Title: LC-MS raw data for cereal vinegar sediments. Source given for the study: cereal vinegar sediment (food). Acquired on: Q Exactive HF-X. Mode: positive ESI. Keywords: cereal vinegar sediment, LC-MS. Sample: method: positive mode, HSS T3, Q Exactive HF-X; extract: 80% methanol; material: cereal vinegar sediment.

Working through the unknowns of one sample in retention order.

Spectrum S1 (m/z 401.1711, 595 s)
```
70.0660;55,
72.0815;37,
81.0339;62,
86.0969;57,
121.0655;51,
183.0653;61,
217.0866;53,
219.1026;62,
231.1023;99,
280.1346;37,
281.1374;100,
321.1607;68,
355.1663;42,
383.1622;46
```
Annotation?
C21H25N2O6+; most likely C21H24N2O6 as [M+H]+. No structure assigned.
Peaks: 70.0660 C4H8N+; 72.0815 C4H10N+; 81.0339 C5H5O+; 86.0969 C5H12N+; 121.0655 C8H9O+; 183.0653 C9H11O4+; 217.0866 C13H13O3+; 219.1026 C13H15O3+; 231.1023 C14H15O3+; 280.1346 C18H18NO2+; 321.1607 C20H21N2O2+ loss of CH4O4; 355.1663 C20H23N2O4+ loss of CH2O2; 383.1622 C21H23N2O5+ loss of H2O

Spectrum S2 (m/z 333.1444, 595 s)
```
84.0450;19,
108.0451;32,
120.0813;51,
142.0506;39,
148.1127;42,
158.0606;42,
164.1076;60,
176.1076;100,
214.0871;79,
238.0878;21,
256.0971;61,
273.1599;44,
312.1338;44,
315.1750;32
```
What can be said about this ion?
Best ion formula, uncertain: C17H21N2O5+.
Peaks: 84.0450 C4H6NO+; 108.0451 C6H6NO+; 120.0813 C8H10N+; 142.0506 C6H8NO3+; 148.1127 C10H14N+; 158.0606 C10H8NO+; 164.1076 C10H14NO+; 176.1076 C11H14NO+; 214.0871 C13H12NO2+; 238.0878 C15H12NO2+ loss of C2H9NO3; 256.0971 C15H14NO3+ loss of C2H7NO2

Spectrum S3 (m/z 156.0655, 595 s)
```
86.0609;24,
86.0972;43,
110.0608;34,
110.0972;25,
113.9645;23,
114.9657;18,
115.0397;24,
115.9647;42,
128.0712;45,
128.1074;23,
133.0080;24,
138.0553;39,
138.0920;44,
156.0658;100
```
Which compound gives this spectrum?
Best ion formula, uncertain: C7H10NO3+. The call may need more than this one scan.

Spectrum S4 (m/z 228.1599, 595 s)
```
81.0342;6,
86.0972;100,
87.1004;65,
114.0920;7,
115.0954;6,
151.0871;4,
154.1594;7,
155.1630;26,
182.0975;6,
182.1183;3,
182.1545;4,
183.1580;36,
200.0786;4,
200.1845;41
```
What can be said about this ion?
C12H22NO3+; most likely C12H21NO3 as [M+H]+. No structure assigned.

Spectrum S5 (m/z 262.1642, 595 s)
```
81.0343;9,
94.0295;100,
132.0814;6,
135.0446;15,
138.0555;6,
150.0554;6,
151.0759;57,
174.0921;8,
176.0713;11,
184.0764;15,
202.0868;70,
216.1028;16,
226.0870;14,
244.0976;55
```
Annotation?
By mass alone: 132.0814 C9H10N+.

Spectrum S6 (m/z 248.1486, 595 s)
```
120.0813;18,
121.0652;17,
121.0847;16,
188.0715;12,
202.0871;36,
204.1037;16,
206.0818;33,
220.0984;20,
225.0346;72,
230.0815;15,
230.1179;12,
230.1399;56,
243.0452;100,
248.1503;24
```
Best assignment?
Precursor loses H2O to 230.1399. By mass alone: 120.0813 C8H10N+. Commonly read as 120.0813 (phenylalanine immonium), though other structures fit.

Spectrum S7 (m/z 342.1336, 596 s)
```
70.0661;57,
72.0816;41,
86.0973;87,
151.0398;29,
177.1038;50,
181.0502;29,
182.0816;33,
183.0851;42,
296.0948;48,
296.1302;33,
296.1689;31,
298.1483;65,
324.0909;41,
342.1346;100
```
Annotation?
Best ion formula, uncertain: C19H20NO5+.

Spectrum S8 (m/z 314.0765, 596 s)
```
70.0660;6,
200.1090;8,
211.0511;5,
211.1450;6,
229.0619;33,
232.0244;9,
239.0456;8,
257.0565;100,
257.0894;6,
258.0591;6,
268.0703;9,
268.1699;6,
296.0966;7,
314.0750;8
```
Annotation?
Ranked ion formulas (unconfirmed): C15H12N3O5+ (52% of fragment height). The first would be C15H11N3O5 as [M+H]+. Assuming C15H12N3O5+: fragments: 257.0565 C13H9N2O4+, 239.0456 C13H7N2O3+, 232.0244 C11H6NO5+, 229.0619 C12H9N2O3+, 211.0511 C12H7N2O2+.

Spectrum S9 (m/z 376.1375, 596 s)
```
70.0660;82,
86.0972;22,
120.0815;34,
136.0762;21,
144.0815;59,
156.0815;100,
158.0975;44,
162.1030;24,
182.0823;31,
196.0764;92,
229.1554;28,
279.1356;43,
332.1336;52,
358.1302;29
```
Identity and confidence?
By mass alone: 162.1030 C9H12N3+, 158.0975 C11H12N+, 156.0815 C11H10N+, 144.0815 C10H10N+, 136.0762 C8H10NO+, 120.0815 C8H10N+, 86.0972 C5H12N+, 70.0660 C4H8N+. Commonly read as 136.0762 (tyrosine immonium), 120.0815 (phenylalanine immonium), 86.0972 (leucine or isoleucine immonium), though other structures fit.

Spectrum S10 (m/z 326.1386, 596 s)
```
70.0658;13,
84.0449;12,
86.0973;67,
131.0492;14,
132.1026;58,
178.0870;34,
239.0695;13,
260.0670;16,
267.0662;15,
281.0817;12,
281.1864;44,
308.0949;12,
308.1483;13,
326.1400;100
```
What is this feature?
Best ion formula, uncertain: C19H20NO4+.
Peaks: 70.0658 C4H8N+; 84.0449 C4H6NO+; 86.0973 C5H12N+; 131.0492 C9H7O+; 178.0870 C10H12NO2+; 267.0662 C16H11O4+ loss of C3H9N; 281.0817 C17H13O4+ loss of C2H7N; 326.1400 C19H20NO4+ (precursor)

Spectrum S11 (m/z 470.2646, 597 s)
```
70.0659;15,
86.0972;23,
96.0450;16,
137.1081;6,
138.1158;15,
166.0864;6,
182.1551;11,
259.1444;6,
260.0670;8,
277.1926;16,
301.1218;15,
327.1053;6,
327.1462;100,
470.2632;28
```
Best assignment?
By mass alone: 137.1081 C8H13N2+, 96.0450 C5H6NO+, 86.0972 C5H12N+, 70.0659 C4H8N+. Commonly read as 86.0972 (leucine or isoleucine immonium), 70.0659 (proline immonium), though other structures fit.

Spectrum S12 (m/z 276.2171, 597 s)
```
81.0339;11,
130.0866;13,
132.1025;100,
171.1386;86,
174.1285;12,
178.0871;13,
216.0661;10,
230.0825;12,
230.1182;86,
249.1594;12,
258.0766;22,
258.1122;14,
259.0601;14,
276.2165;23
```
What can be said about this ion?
C14H30NO4+; most likely C14H29NO4 as [M+H]+. No structure assigned.
Peaks: 81.0339 C5H5O+; 130.0866 C6H12NO2+; 132.1025 C6H14NO2+; 171.1386 C10H19O2+; 174.1285 C12H16N+; 276.2165 C14H30NO4+ (precursor)

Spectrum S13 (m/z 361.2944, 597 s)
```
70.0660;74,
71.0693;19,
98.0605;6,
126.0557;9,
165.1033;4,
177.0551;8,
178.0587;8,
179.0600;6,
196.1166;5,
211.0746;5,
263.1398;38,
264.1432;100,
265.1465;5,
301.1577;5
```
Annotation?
By mass alone: 126.0557 C6H8NO2+, 98.0605 C5H8NO+, 70.0660 C4H8N+. Commonly read as 70.0660 (proline immonium), though other structures fit.

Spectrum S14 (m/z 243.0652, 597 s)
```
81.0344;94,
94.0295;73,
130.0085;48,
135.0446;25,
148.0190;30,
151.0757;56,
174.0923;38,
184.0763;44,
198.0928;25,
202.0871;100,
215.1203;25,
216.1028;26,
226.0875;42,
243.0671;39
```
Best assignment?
By mass alone: 94.0295 C5H4NO+, 81.0344 C5H5O+.

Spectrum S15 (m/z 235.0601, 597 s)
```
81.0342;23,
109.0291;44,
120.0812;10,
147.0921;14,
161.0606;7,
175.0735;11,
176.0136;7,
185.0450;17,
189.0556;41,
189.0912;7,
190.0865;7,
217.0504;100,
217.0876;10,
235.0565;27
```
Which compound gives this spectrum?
Precursor loses H2O to 217.0504, CH2O2 to 189.0556. Ranked ion formulas (unconfirmed): C12H11O5+ (57% of fragment height). The first would be C12H10O5 as [M+H]+. Assuming C12H11O5+: peaks explained: 217.0504 C12H9O4+, 189.0556 C11H9O3+, 185.0450 C8H9O5+, 161.0606 C10H9O2+, 109.0291 C6H5O2+, 81.0342 C5H5O+.

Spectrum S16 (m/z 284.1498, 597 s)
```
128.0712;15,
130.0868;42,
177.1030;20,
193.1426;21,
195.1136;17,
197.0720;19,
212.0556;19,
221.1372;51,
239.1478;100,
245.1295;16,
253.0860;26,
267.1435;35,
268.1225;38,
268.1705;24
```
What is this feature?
Best ion formula, uncertain: C14H22NO5+. This scan alone may not settle the call. Much of the strong signal is not assigned to this ion.

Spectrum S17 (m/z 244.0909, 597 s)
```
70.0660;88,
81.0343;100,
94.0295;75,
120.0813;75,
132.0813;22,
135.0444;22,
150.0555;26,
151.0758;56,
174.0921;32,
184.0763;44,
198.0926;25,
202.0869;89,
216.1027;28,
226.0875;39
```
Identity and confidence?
By mass alone: 132.0813 C9H10N+.

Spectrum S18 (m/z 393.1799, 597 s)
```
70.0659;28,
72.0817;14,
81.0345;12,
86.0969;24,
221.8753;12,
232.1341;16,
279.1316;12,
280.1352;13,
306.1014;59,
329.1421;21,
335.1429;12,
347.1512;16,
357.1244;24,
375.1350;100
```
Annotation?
By mass alone: 86.0969 C5H12N+, 72.0817 C4H10N+, 70.0659 C4H8N+. Commonly read as 86.0969 (leucine or isoleucine immonium), 70.0659 (proline immonium), though other structures fit.

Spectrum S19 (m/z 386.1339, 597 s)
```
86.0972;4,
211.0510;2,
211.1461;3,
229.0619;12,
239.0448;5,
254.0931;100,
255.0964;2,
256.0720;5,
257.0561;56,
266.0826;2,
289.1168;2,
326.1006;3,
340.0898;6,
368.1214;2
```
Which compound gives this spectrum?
Best ion formula, uncertain: C19H20N3O6+.
Peaks: 86.0972 C5H12N+; 229.0619 C12H9N2O3+; 254.0931 C14H12N3O2+; 256.0720 C13H10N3O3+; 257.0561 C13H9N2O4+

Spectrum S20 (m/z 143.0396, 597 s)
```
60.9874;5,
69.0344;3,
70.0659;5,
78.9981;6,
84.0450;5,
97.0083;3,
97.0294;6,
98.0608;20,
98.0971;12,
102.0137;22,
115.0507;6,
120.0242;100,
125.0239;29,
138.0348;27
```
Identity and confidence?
By mass alone: 98.0608 C5H8NO+, 84.0450 C4H6NO+, 70.0659 C4H8N+.

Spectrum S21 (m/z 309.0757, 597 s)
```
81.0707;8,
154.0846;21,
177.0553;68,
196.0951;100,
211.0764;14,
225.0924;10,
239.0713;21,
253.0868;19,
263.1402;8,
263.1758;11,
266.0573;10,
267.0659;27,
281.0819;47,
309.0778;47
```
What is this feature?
Precursor loses CO to 281.0819, C2H2O to 267.0659. By mass alone: 81.0707 C6H9+.

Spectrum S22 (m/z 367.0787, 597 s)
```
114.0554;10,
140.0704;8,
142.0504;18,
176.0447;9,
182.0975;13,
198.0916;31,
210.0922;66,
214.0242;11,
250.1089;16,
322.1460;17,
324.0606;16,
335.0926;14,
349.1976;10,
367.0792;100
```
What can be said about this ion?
By mass alone: 142.0504 C6H8NO3+, 114.0554 C5H8NO2+.

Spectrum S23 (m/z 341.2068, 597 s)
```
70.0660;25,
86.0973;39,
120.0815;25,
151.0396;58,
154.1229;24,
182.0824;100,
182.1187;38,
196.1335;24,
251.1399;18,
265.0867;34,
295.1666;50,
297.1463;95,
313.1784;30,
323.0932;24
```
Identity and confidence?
C17H29N2O5+; most likely C17H28N2O5 as [M+H]+. No structure assigned.
Peaks: 70.0660 C4H8N+; 86.0973 C5H12N+; 120.0815 C8H10N+; 151.0396 C8H7O3+; 154.1229 C9H16NO+; 182.0824 C9H12NO3+; 182.1187 C10H16NO2+; 196.1335 C11H18NO2+; 251.1399 C13H19N2O3+ loss of C4H10O2; 295.1666 C15H23N2O4+ loss of C2H6O; 297.1463 C14H21N2O5+ loss of C3H8; 313.1784 C15H25N2O5+ loss of C2H4

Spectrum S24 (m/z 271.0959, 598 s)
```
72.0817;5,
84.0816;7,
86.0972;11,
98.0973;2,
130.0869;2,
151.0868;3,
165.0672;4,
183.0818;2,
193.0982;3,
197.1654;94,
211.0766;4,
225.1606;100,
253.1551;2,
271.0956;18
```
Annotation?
By mass alone: 86.0972 C5H12N+, 84.0816 C5H10N+.

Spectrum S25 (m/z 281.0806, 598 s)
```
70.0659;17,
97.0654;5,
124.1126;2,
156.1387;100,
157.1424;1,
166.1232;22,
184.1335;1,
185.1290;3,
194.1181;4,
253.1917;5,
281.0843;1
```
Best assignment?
By mass alone: 97.0654 C6H9O+, 70.0659 C4H8N+. Commonly read as 70.0659 (proline immonium), though other structures fit.

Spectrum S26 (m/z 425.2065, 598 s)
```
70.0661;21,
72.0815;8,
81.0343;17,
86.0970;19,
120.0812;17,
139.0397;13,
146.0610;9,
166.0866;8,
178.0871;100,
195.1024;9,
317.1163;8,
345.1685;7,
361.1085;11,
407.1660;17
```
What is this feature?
By mass alone: 139.0397 C7H7O3+, 120.0812 C8H10N+, 86.0970 C5H12N+, 81.0343 C5H5O+, 72.0815 C4H10N+, 70.0661 C4H8N+. Commonly read as 120.0812 (phenylalanine immonium), 86.0970 (leucine or isoleucine immonium), 70.0661 (proline immonium), though other structures fit.

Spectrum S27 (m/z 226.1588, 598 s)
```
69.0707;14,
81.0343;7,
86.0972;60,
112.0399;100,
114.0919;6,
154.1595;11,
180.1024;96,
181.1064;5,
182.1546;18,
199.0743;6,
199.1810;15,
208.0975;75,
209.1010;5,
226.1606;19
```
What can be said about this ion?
By mass alone: 86.0972 C5H12N+, 69.0707 C5H9+. Commonly read as 86.0972 (leucine or isoleucine immonium), though other structures fit.

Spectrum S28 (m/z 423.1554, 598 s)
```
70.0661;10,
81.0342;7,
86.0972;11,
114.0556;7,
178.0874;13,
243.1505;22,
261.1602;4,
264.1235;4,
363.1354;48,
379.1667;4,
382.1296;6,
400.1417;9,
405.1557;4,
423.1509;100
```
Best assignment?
Precursor loses C2H4O2 to 363.1354. By mass alone: 114.0556 C5H8NO2+, 86.0972 C5H12N+, 81.0342 C5H5O+, 70.0661 C4H8N+. Commonly read as 86.0972 (leucine or isoleucine immonium), 70.0661 (proline immonium), though other structures fit. Ranked ion formulas (unconfirmed): C23H23N2O6+ (81% of fragment height).

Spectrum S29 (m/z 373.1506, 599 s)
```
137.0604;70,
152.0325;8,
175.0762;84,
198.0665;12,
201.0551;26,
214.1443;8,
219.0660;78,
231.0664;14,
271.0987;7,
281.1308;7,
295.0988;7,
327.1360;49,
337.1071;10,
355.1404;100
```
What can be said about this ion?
Ranked ion formulas (unconfirmed): C18H21N4O5+ (91% of fragment height). The first would be C18H20N4O5 as [M+H]+. Assuming C18H21N4O5+: main product ions: 355.1404 C18H19N4O4+, 281.1308 C17H17N2O2+, 231.0664 C13H11O4+, 219.0660 C12H11O4+, 201.0551 C12H9O3+, 198.0665 C11H8N3O+, 175.0762 C11H11O2+, 137.0604 C8H9O2+.
